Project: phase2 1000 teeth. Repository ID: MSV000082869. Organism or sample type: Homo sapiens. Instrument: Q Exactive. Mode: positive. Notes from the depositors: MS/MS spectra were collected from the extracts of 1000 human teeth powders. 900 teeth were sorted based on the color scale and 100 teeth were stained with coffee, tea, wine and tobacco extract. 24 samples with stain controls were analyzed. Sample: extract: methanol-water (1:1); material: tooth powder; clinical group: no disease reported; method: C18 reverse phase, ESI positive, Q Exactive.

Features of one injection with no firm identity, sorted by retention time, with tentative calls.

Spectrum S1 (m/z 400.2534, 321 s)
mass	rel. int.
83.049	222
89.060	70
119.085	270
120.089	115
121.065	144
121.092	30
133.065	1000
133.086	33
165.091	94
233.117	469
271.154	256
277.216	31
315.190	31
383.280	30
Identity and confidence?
Likely Tri(butoxyethyl)phosphate, CCCCOCCOP(=O)(OCCOCCCC)OCCOCCCC (C18H39O7P, [M+H]+). What was isolated is the M+1 isotope of that ion.

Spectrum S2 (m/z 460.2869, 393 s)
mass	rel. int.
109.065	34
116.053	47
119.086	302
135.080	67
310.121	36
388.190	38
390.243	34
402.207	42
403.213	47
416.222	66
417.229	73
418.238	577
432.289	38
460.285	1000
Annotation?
Fragments with one fitting formula: 119.086 C9H11+. Formula candidates: C30H38NO3+, score 0.43.

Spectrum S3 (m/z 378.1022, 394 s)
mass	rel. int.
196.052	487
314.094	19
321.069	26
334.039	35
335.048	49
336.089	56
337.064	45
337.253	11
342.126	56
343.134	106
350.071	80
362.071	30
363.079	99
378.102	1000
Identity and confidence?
Neutral losses: C2H4 to 350.071, HCl to 342.126. Formula candidates: C20H22Cl2NO2+, score 0.45; C18H18ClFN3O3+, score 0.29.

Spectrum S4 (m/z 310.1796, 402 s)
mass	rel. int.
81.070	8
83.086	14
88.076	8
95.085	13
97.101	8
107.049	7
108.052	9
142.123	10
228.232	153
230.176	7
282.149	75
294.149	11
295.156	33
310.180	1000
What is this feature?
Best ion formula, uncertain: C20H24NO2+.

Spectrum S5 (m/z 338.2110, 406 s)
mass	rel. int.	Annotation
81.070	244	C6H9+
83.086	260	C6H11+
85.101	153	C6H13+
95.085	237	C7H11+
97.065	119	C6H9O+
97.101	314	C7H13+
109.101	137	C8H13+
111.117	269	C8H15+
121.101	175	C9H13+
135.117	185	C10H15+
149.132	135	C11H17+
303.304	198
321.315	231
338.211	1000	precursor
Best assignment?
Best ion formula, uncertain: C22H28NO2+.

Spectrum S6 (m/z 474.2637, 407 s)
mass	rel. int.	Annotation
281.117	53	C18H17O3+
306.123	50
323.152	47
360.159	77	C23H22NO3+
362.188	104	C24H26O3+•
371.152	212	C24H21NO3+•
372.159	60	C24H22NO3+
388.153	59	C24H22NO4+ (loss of C6H14)
404.222	77	C26H30NO3+ (loss of C4H6O)
431.209	1000	C27H29NO4+•
432.217	109	C27H30NO4+ (loss of C3H6)
446.269	121	C29H36NO3+ (loss of CO)
459.240	60
474.262	222	precursor
Which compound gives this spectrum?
Best ion formula, uncertain: C30H36NO4+.

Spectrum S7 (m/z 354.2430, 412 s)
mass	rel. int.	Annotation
81.070	53	C6H9+
83.086	41	C6H11+
88.076	30
95.086	65	C7H11+
96.089	35
103.075	202	C5H11O2+
109.101	49	C8H13+
116.107	149	C6H14NO+
123.117	43	C9H15+
163.112	1000	C11H15O+
192.138	206	C12H18NO+
230.138	39
259.305	34
270.047	48
Best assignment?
C23H32NO2+; most likely C23H31NO2 as [M+H]+. No structure assigned.

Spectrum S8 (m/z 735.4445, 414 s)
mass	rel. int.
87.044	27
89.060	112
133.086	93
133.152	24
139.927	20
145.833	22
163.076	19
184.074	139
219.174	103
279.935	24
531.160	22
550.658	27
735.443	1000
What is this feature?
Fragments with one fitting formula: 133.086 C6H13O3+, 89.060 C4H9O2+, 87.044 C4H7O2+. Often a marker: 133.086 (polyethylene glycol unit), 89.060 (polyethylene glycol unit); isomers are possible. Formula candidates: C44H63O9+, score 0.20.

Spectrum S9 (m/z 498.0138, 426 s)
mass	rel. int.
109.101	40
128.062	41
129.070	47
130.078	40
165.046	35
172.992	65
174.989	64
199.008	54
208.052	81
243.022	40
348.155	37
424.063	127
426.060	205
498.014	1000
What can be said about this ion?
Fragments with one fitting formula: 129.070 C10H9+, 109.101 C8H13+.

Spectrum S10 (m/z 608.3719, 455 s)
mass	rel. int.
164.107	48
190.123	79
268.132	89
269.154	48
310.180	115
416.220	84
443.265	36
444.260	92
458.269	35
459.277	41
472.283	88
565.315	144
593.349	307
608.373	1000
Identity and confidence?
Formula candidates: C33H55NO7P+, score 0.11.

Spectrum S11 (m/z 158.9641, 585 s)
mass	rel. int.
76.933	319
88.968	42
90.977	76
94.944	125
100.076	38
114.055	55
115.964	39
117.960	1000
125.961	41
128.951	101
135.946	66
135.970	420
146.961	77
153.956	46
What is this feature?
Reads as inorganic or metal-containing ion.
